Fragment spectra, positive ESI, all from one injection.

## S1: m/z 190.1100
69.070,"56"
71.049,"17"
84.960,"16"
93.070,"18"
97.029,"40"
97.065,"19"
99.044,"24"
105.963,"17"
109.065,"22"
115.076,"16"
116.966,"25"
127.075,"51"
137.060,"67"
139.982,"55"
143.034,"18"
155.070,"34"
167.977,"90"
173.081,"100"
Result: Fragments with one fitting formula: 69.070 C5H9+. No confident formula. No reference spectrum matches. Retention time: 72 s.

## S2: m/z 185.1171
84.960,"100"
85.065,"39" <C5H9O+>
102.970,"18"
107.085,"23" <C8H11+>
109.065,"37" <C7H9O+>
114.956,"16"
116.972,"17"
117.980,"44"
123.080,"19" <C8H11O+>
125.060,"44" <C7H9O2+>
125.096,"18" <C8H13O+>
126.055,"18"
139.076,"16" <C8H11O2+>
143.997,"23"
151.075,"32" <C9H11O2+>
167.070,"18"
167.107,"30" <C10H15O2+>
169.086,"17" <C9H13O3+>
Result: C10H17O3+; most likely C10H16O3 as [M+H]+. No structure assigned. Confidence 0.84. Retention time: 73 s.

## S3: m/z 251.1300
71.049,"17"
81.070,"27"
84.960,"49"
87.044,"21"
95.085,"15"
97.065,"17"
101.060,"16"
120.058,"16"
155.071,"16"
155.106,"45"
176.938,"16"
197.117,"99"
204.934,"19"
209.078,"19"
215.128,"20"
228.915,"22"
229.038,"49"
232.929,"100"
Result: Fragments with one fitting formula: 155.071 C8H11O3+, 95.085 C7H11+, 87.044 C4H7O2+, 81.070 C6H9+, 71.049 C4H7O+. No confident formula. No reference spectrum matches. Retention time: 73 s.

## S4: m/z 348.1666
85.029,"14" <C4H5O2+>
97.029,"6" <C5H5O2+>
119.049,"3"
127.039,"2"
145.050,"3"
151.076,"100" <C9H11O2+>
152.079,"7"
169.086,"8" <C9H13O3+>
181.084,"8"
303.086,"7"
Result: Likely COc1cc(CCO)ccc1OC1OC(CO)C(O)C(O)C1O or a close isomer (C15H22O8, [M+NH4]+). Likely class: Organooxygen compounds. Confidence 0.79. Retention time: 74 s.
Chance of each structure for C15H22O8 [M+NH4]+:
COc1cc(CCO)ccc1OC1OC(CO)C(O)C(O)C1O, p=0.12
COc1cc(CCOC2OC(CO)C(O)C(O)C2O)ccc1O, p=0.08
COc1ccc(CCO)cc1OC1OC(CO)C(O)C(O)C1O (in silico), p=0.03
other, p=0.77

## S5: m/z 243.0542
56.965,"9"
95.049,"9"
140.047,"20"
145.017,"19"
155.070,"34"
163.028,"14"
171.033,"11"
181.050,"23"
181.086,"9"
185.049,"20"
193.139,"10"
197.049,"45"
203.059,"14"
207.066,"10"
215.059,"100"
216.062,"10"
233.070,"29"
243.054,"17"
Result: Mass differences fit CO to 215.059, CH2O2 to 197.049. Candidate ion formulas, none certain: C8H11N4O3S+ 0.51; C10H12ClN2O3+ 0.14. The first would be C8H10N4O3S as [M+H]+. If C8H11N4O3S+: fragment formulas: 215.059 C7H11N4O2S+, 197.049 C7H9N4OS+, 185.049 C6H9N4OS+, 171.033 C5H7N4OS+, 95.049 C6H7O+. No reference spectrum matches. Retention time: 75 s.

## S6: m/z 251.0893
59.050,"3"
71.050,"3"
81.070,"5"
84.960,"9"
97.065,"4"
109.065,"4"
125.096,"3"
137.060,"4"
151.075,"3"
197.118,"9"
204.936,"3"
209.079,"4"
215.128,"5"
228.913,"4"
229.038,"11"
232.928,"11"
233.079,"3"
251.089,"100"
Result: Mass differences fit H2O to 233.079, C2H2O to 209.079. Fragments with one fitting formula: 109.065 C7H9O+, 81.070 C6H9+, 71.050 C4H7O+, 59.050 C3H7O+. No confident formula. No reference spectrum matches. Retention time: 75 s.

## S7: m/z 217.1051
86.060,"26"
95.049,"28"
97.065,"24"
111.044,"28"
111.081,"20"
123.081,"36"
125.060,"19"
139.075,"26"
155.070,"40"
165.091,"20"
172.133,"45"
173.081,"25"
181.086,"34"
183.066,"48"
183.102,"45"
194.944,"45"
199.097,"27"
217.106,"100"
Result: Best ion formula, uncertain: C9H14N4NaO+. A better scan would help confirm this. Retention time: 75 s.

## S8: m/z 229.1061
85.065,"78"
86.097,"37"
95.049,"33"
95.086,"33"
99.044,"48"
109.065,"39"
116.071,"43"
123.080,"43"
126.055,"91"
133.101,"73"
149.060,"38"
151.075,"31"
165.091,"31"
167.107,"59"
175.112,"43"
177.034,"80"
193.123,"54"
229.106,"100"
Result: Fragments with one fitting formula: 95.086 C7H11+, 86.097 C5H12N+, 85.065 C5H9O+. No confident formula. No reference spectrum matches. Retention time: 76 s.

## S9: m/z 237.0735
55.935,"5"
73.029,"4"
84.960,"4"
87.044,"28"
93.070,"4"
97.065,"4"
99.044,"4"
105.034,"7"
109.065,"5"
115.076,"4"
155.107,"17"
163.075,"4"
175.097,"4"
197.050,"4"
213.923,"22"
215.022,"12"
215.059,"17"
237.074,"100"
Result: Fragments with one fitting formula: 115.076 C6H11O2+, 99.044 C5H7O2+, 93.070 C7H9+, 87.044 C4H7O2+, 73.029 C3H5O2+. No confident formula. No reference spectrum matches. Retention time: 76 s.

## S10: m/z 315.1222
87.044,"2"
105.034,"17" <C7H5O+ benzoyl>
149.060,"100" <C9H9O2+>
150.063,"10"
153.055,"2"
Result: Likely Diethylene glycol dibenzoate, O=C(OCCOCCOC(=O)c1ccccc1)c1ccccc1 (C18H18O5, [M+H]+). Confidence 0.84. Retention time: 76 s.
Chance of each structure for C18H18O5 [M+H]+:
Diethylene glycol dibenzoate, O=C(OCCOCCOC(=O)c1ccccc1)c1ccccc1, p=0.84
other, p=0.16

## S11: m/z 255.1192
84.960,"8"
87.044,"16" <C4H7O2+>
89.060,"100" <C4H9O2+>
97.065,"17" <C6H9O+>
133.086,"62" <C6H13O3+>
149.060,"3"
151.096,"7" <C6H15O4+>
158.927,"7"
176.938,"6"
177.113,"10" <C8H17O4+>
195.122,"4"
204.933,"5"
213.922,"8"
232.928,"19"
237.111,"5" <C11H18NaO4+>
239.149,"72"
250.939,"9"
255.120,"97" <precursor>
Result: C11H20NaO5+; most likely C11H20O5 as [M+Na]+. No structure assigned. A better scan would help confirm this. Confidence 0.73. Retention time: 76 s.

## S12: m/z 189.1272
71.050,"10" <C4H7O+>
84.960,"9"
93.070,"10" <C7H9+>
99.044,"34"
105.070,"20" <C8H9+>
109.065,"7" <C7H9O+>
119.086,"9" <C9H11+>
127.075,"20"
131.086,"8" <C10H11+>
137.060,"25"
145.102,"18" <C11H13+>
147.117,"100" <C11H15+>
148.121,"12"
155.071,"11"
156.094,"15" <C12H12+•>
171.117,"40" <C13H15+>
173.081,"41"
189.128,"52" <precursor>
Result: Best ion formula, uncertain: C13H17O+. Confidence 0.78. Retention time: 77 s.

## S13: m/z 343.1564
87.044,"9" <C4H7O2+>
89.060,"18"
105.034,"63" <C7H5O+>
106.037,"2"
133.086,"9"
140.069,"6"
163.076,"100" <C10H11O2+>
164.079,"11"
181.050,"16" <C9H9O4+>
182.053,"2"
236.060,"3"
327.204,"2"
Result: Tentatively Di(propylene glycol) dibenzoate, CC(COCC(C)OC(=O)c1ccccc1)OC(=O)c1ccccc1 or a related isomer (C20H22O5, [M+H]+). A better scan would help confirm this. Confidence 0.66. Retention time: 77 s.
Chance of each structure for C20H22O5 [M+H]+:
Di(propylene glycol) dibenzoate, CC(COCC(C)OC(=O)c1ccccc1)OC(=O)c1ccccc1, p=0.44
2-(2-benzoyloxypropoxy)propyl benzoate, CC(COC(=O)c1ccccc1)OCC(C)OC(=O)c1ccccc1, p=0.08
3-(3-benzoyloxypropoxy)propyl benzoate, O=C(OCCCOCCCOC(=O)c1ccccc1)c1ccccc1, p=0.07
2-(1-benzoyloxypropan-2-yloxy)propyl benzoate, CC(COC(=O)c1ccccc1)OC(C)COC(=O)c1ccccc1, p=0.06
other, p=0.35

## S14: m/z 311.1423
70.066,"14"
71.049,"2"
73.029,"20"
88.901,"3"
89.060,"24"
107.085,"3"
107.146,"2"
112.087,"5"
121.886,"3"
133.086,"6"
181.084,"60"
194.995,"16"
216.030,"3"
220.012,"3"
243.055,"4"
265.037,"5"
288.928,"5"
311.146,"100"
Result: Fragments with one fitting formula: 89.060 C4H9O2+, 73.029 C3H5O2+, 70.066 C4H8N+. No confident formula. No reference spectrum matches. Retention time: 77 s.

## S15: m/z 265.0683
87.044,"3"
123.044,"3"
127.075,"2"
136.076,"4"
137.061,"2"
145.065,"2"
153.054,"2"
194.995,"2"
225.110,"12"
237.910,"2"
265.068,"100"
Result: Composition C11H14NaO6+; not identified further. This ion alone may not settle the call. Retention time: 78 s.

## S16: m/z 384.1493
69.034,"5" <C4H5O+>
73.029,"18" <C3H5O2+>
85.028,"13" <C4H5O2+>
97.029,"58" <C5H5O2+>
98.033,"5"
106.934,"4"
115.039,"23" <C5H7O3+>
127.039,"6" <C6H7O3+>
140.069,"24"
157.050,"97" <C7H9O4+>
158.053,"5"
181.083,"29"
199.095,"5"
209.078,"6"
217.071,"24" <C9H13O6+>
225.110,"100"
226.114,"15"
275.093,"7"
Result: C14H26NO11+; most likely C14H22O11 as [M+NH4]+. No structure assigned. A better scan would help confirm this. Confidence 0.79. Retention time: 78 s.

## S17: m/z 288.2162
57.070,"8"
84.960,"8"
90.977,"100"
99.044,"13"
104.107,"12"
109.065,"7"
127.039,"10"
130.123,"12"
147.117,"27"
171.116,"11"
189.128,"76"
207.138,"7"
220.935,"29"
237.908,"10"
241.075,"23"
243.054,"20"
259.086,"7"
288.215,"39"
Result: Best ion formula, uncertain: C15H30NO4+. A better scan would help confirm this. Retention time: 79 s.

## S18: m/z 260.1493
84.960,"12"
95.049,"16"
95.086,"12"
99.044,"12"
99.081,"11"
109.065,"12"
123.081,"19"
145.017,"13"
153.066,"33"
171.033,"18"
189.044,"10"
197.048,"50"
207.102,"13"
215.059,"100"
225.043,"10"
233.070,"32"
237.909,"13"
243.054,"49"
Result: Best ion formula, uncertain: C12H22NO5+. A better scan would help confirm this. Some main peaks are unassigned, so the spectrum may be mixed. Retention time: 79 s.

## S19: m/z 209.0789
71.050,"7" <C4H7O+>
84.960,"13"
87.044,"11" <C4H7O2+>
99.044,"6" <C5H7O2+>
102.970,"3"
105.033,"4" <C7H5O+>
107.085,"4" <C8H11+>
109.065,"7" <C7H9O+>
123.081,"8" <C8H11O+>
143.997,"7"
149.060,"4" <C9H9O2+>
149.096,"3"
151.076,"11" <C9H11O2+>
151.112,"7"
155.107,"6"
184.969,"5"
192.102,"3"
209.079,"100" <precursor>
Result: C9H14NaO4+; most likely C9H14O4 as [M+Na]+. No structure assigned. This ion alone may not settle the call. Confidence 0.73. Retention time: 79 s.

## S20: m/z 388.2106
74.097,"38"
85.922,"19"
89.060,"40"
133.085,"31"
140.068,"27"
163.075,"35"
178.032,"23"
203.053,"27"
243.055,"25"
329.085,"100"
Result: Best ion formula, uncertain: C22H30NO5+. Retention time: 80 s.

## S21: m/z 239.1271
59.050,"47" <C3H7O+>
73.029,"22" <C3H5O2+>
89.060,"100" <C4H9O2+>
99.044,"6" <C5H7O2+>
105.034,"87" <C7H5O+>
106.037,"10"
133.086,"37" <C6H13O3+>
136.112,"5"
149.060,"6" <C9H9O2+>
163.076,"92" <C10H11O2+>
164.079,"10"
175.076,"8" <C11H11O2+>
177.113,"8"
179.070,"14" <C10H11O3+>
193.086,"6" <C11H13O3+>
195.123,"27"
221.080,"12"
239.126,"25" <precursor>
Result: C13H19O4+; most likely C13H18O4 as [M+H]+. No structure assigned. A better scan would help confirm this. Confidence 0.85. Retention time: 81 s.

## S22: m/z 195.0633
58.066,"10"
73.029,"13" <C3H5O2+>
89.060,"77" <C4H9O2+>
93.070,"12" <C7H9+>
107.049,"8" <C7H7O+>
107.086,"19"
109.065,"7" <C7H9O+>
131.086,"9"
133.086,"18"
135.044,"26" <C8H7O2+>
135.081,"18"
137.060,"7" <C8H9O2+>
149.096,"16"
150.091,"9"
153.091,"8"
177.091,"11"
178.122,"7"
195.063,"100" <precursor>
Result: Best ion formula, uncertain: C8H12NaO4+. A better scan would help confirm this. Confidence 0.77. Retention time: 81 s.

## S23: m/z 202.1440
56.965,"17"
81.070,"17" <C6H9+>
95.049,"20" <C6H7O+>
95.086,"26" <C7H11+>
97.065,"49" <C6H9O+>
99.044,"23" <C5H7O2+>
109.065,"21" <C7H9O+>
119.086,"17" <C9H11+>
123.081,"30" <C8H11O+>
125.060,"36" <C7H9O2+>
137.018,"45"
137.060,"19"
141.091,"18" <C8H13O2+>
143.070,"25" <C7H11O3+>
146.024,"20"
153.031,"20"
159.031,"49"
168.036,"100"
Result: C10H20NO3+; most likely C10H16O3 as [M+NH4]+. No structure assigned. Confidence 0.81. Retention time: 81 s.

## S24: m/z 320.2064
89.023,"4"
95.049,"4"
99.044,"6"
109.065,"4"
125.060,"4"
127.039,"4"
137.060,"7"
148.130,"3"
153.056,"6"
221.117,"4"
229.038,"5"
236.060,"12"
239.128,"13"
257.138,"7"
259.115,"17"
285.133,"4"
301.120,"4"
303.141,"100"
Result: Best ion formula, uncertain: C15H30NO6+. A better scan would help confirm this. Some main peaks are unassigned, so the spectrum may be mixed. Retention time: 81 s.

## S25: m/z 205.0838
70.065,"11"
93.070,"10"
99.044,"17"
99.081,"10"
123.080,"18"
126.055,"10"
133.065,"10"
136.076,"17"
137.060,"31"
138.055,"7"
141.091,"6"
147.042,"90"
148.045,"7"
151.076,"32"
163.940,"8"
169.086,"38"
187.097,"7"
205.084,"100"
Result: Fragments with one fitting formula: 138.055 C7H8NO2+, 93.070 C7H9+, 70.065 C4H8N+. No confident formula. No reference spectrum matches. Retention time: 82 s.

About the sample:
Organism: Homo sapiens
MS platform: Q Exactive
Sample: extract: ethanol-water (9:1); time: day 4; material: oral cavity swab; method: C18 reverse phase, positive ESI, Q Exactive
Repository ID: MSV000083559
